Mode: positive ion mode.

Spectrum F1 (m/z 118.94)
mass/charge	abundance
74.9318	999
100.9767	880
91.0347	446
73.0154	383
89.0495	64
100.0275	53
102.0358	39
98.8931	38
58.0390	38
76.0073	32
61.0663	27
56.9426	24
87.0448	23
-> Likely inorganic or metal-containing ion. A better scan would help confirm this. Retention time: 7.0 min.

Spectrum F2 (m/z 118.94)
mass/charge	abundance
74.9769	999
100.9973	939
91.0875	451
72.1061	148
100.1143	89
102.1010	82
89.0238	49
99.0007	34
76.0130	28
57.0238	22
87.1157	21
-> Likely inorganic or metal-containing ion. A better scan would help confirm this. Retention time: 6.9 min.

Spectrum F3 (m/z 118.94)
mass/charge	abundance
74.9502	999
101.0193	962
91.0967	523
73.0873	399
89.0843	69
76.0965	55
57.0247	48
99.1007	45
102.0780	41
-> Likely inorganic or metal-containing ion. A better scan would help confirm this. Retention time: 6.9 min.

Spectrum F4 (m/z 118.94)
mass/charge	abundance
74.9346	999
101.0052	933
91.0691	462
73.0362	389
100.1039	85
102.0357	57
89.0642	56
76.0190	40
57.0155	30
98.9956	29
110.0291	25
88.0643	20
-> Likely inorganic or metal-containing ion. A better scan would help confirm this. Retention time: 7.1 min.

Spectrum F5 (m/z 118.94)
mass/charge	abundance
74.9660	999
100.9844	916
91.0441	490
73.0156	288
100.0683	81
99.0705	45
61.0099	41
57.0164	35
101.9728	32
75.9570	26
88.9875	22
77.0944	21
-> Likely inorganic or metal-containing ion. A better scan would help confirm this. Retention time: 7.0 min.

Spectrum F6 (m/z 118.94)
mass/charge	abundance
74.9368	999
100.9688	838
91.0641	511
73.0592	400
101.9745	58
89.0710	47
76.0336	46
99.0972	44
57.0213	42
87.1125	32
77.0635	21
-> Likely inorganic or metal-containing ion. A better scan would help confirm this. Retention time: 7.0 min.

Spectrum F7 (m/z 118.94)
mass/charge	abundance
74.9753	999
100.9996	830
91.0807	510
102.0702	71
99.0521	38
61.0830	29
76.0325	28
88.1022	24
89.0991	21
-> Likely inorganic or metal-containing ion. A better scan would help confirm this. Retention time: 7.0 min.

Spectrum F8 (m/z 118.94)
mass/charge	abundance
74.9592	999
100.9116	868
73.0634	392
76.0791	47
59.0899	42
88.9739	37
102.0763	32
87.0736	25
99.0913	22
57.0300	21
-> Likely inorganic or metal-containing ion. A better scan would help confirm this. Retention time: 7.0 min.

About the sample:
Organism: Homo sapiens
MS platform: LTQ Orbitrap Velos (Thermo Scientific)
Preparation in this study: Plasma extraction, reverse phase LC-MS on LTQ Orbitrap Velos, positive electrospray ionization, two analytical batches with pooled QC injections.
Sample metadata: material: maternal plasma
Study: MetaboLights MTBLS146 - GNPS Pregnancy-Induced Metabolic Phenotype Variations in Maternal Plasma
Tags: Homo sapiens
